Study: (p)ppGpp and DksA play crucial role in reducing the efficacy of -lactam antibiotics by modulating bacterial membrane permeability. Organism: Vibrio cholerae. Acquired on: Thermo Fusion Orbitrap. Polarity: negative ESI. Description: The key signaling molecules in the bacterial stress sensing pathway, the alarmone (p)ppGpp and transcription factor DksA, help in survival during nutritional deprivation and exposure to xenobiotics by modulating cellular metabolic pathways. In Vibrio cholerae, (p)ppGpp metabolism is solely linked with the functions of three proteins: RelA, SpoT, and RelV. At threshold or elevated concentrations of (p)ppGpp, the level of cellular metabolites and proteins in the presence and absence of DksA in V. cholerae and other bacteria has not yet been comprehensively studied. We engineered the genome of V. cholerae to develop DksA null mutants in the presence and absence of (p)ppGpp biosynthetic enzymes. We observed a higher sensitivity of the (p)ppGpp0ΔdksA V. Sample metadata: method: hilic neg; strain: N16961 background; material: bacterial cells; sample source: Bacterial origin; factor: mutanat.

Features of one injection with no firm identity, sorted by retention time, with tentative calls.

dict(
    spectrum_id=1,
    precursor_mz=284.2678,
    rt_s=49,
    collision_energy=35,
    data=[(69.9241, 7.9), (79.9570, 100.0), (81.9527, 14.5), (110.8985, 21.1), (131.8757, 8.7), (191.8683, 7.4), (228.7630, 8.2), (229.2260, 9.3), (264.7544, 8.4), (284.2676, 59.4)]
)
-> Best ion formula, uncertain: C18H35O2-. What was isolated is the M+1 isotope of that ion. The spectrum may be mixed.

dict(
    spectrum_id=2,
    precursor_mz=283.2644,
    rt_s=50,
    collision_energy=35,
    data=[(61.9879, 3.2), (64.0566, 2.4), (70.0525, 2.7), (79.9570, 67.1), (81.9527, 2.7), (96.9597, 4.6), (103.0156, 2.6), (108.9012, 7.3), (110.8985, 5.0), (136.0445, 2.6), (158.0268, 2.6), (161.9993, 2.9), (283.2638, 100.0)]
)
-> Best ion formula, uncertain: C18H35O2-.

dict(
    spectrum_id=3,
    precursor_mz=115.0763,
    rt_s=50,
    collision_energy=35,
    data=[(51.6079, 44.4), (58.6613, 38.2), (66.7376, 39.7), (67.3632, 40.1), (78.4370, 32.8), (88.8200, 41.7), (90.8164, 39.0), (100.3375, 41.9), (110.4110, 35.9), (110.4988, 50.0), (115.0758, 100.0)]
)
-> Best ion formula, uncertain: C6H11O2-. This scan alone may not settle the call. Some main peaks are unassigned, so the spectrum may be mixed.

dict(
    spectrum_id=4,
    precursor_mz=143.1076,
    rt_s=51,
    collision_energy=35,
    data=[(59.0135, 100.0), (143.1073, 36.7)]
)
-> C8H15O2-; most likely C8H16O2 as [M-H]-. No structure assigned. Estimated probability 0.75.
Peak assignments: 143.1073 precursor; 59.0135 C2H3O2- loss of C6H12
Chance of each structure for C8H16O2 [M-H]-: Hexyl acetate, CCCCCCOC(C)=O (25%); not listed (75%)

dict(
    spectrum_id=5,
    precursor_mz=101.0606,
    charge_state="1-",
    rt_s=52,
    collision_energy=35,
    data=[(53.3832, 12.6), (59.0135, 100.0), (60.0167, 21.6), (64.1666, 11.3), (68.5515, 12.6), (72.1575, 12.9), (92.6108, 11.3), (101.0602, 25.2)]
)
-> C5H9O2-; most likely C5H10O2 as [M-H]-. No structure assigned. Estimated probability 0.78.
Peak assignments: 101.0602 precursor; 59.0135 C2H3O2- loss of C3H6
Chance of each structure for C5H10O2 [M-H]-: Propyl acetate, CCCOC(C)=O (11%); Isopropyl acetate, CC(=O)OC(C)C (11%); not listed (78%)

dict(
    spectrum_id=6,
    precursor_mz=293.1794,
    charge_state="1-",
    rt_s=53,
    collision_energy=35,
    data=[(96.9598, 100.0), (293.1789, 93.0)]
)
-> C14H29O4S-; most likely C14H30O4S as [M-H]-. No structure assigned. Class: Organic sulfuric acids and derivatives. Estimated probability 0.98.
Peak assignments: 293.1789 precursor; 96.9598 HO4S- loss of C14H28
Chance of each structure for C14H30O4S [M-H]-: Myristyl sulfate, CCCCCCCCCCCCCCOS(=O)(=O)O (30%); sodium-tetradecyl-sulfate, CCCCC(CC)CCC(CC(C)C)OS(=O)(=O)O (14%); not listed (56%)

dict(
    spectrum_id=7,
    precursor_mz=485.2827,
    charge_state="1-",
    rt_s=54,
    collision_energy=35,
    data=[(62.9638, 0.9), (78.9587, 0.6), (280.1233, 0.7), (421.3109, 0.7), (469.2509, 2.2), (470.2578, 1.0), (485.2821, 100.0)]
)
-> Best ion formula, uncertain: C29H42O4P-. Estimated probability 0.70.
Peak assignments: 485.2821 precursor; 470.2578 C28H39O4P-•; 469.2509 C28H38O4P- loss of CH4; 280.1233 C15H21O3P-•; 78.9587 O3P-
Chance of each structure for C29H43O4P [M-H]-: CC(C)(C)c1cc2c(c(C(C)(C)C)c1)OP(=O)(O)Oc1c(cc(C(C)(C)C)cc1C(C)(C)C)C2 (15%); not listed (85%)

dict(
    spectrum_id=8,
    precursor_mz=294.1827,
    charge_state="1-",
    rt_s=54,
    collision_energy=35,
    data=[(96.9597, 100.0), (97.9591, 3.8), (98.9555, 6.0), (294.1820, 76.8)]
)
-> C14H29O4S-; most likely C14H30O4S as [M-H]-. No structure assigned. Class: Organic sulfuric acids and derivatives. What was isolated is the M+1 isotope of that ion. Estimated probability 0.92.

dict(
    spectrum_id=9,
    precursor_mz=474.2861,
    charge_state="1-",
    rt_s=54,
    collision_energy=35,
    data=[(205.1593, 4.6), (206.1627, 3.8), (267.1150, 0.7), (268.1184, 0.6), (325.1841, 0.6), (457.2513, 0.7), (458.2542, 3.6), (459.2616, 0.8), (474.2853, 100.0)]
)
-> Best ion formula, uncertain: C27H40NO6-. This scan alone may not settle the call. Estimated probability 0.87.
Peak assignments: 474.2853 precursor; 459.2616 C26H37NO6-•; 458.2542 C26H36NO6- loss of CH4; 268.1184 C13H18NO5-; 205.1593 C14H21O-

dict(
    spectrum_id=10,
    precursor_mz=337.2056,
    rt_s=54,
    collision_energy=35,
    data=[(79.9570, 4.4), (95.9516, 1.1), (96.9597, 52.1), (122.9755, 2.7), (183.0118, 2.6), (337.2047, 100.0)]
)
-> Likely 2-tetradecoxyethyl hydrogen sulfate, CCCCCCCCCCCCCCOCCOS(=O)(=O)O or a close isomer (C16H34O5S, [M-H]-). Class: Organic sulfuric acids and derivatives. Estimated probability 0.79.
Peak assignments: 337.2047 precursor; 122.9755 C2H3O4S-; 96.9597 HO4S-
Chance of each structure for C16H34O5S [M-H]-: 2-tetradecoxyethyl hydrogen sulfate, CCCCCCCCCCCCCCOCCOS(=O)(=O)O (79%); not listed (21%)

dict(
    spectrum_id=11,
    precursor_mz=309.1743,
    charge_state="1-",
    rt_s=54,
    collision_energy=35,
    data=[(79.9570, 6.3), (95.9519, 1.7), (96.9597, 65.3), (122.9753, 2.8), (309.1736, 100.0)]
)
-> Likely C12-ae1s (tentative), CCCCCCCCCCCCOCCOS(=O)(=O)O or a close isomer (C14H30O5S, [M-H]-). Class: Organic sulfuric acids and derivatives. Estimated probability 0.81.
Peak assignments: 309.1736 precursor; 122.9753 C2H3O4S- loss of C12H26O; 96.9597 HO4S-
Chance of each structure for C14H30O5S [M-H]-: C12-ae1s (tentative), CCCCCCCCCCCCOCCOS(=O)(=O)O (81%); not listed (19%)

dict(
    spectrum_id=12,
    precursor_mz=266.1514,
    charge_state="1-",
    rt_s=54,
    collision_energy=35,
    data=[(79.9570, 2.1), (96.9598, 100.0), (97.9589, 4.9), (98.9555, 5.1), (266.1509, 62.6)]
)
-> Likely Dodecyl sulfate, CCCCCCCCCCCCOS(=O)(=O)O or a close isomer (C12H26O4S, [M-H]-). Class: Organic sulfuric acids and derivatives. What was isolated is the M+1 isotope of that ion. Estimated probability 0.85.

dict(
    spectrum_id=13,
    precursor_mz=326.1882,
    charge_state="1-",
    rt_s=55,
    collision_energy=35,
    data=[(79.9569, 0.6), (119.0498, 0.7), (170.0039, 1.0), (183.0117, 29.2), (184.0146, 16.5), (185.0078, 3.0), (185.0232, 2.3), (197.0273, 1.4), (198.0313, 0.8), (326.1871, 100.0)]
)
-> Tentatively 4-dodecan-6-ylbenzenesulfonic acid, CCCCCCC(CCCCC)c1ccc(S(=O)(=O)O)cc1 or a related isomer (C18H30O3S, [M-H]-). Class: Benzene and substituted derivatives. What was isolated is the M+1 isotope of that ion. Estimated probability 0.51.

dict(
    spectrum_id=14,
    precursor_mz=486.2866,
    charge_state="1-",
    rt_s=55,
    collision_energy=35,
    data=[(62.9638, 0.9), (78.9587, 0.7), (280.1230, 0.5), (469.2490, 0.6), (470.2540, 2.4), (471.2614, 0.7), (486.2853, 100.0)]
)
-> Best ion formula, uncertain: C29H42O4P-. What was isolated is the M+1 isotope of that ion.

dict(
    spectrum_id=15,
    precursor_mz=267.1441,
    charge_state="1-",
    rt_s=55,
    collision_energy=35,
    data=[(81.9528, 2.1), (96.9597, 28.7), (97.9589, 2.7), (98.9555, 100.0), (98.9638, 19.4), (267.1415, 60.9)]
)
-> Best ion formula, uncertain: C12H25O4S-. What was isolated is the M+2 isotope of that ion.

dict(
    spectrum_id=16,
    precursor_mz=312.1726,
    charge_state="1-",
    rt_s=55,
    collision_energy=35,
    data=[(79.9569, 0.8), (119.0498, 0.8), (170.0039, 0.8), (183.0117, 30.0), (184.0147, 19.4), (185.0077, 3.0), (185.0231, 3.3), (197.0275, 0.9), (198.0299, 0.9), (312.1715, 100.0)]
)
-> C17H27O3S-; most likely C17H28O3S as [M-H]-. No structure assigned. Class: Benzene and substituted derivatives. What was isolated is the M+1 isotope of that ion. Estimated probability 0.93.

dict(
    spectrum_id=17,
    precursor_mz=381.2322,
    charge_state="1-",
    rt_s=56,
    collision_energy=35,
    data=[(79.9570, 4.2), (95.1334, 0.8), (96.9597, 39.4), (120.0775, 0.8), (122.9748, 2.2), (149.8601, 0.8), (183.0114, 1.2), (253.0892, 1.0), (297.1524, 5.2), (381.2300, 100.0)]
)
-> Tentatively 2-(2-tetradecoxyethoxy)ethyl hydrogen sulfate, CCCCCCCCCCCCCCOCCOCCOS(=O)(=O)O or a related isomer (C18H38O6S, [M-H]-). Class: Organic sulfuric acids and derivatives. Estimated probability 0.57.
Peak assignments: 381.2300 precursor; 297.1524 C16H25O3S- loss of C2H12O3; 122.9748 C2H3O4S-; 96.9597 HO4S-
Chance of each structure for C18H38O6S [M-H]-: 2-(2-tetradecoxyethoxy)ethyl hydrogen sulfate, CCCCCCCCCCCCCCOCCOCCOS(=O)(=O)O (57%); not listed (43%)

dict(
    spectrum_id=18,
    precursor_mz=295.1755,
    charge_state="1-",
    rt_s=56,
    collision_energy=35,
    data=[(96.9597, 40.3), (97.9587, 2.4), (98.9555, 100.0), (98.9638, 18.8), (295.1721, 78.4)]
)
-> Reads as inorganic or metal-containing ion. Estimated probability 0.80.

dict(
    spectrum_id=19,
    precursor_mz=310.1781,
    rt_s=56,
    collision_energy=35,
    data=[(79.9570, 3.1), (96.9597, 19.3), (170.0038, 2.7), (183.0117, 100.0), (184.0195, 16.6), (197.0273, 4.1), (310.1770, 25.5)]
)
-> Best ion formula, uncertain: C14H29O5S-. What was isolated is the M+1 isotope of that ion.
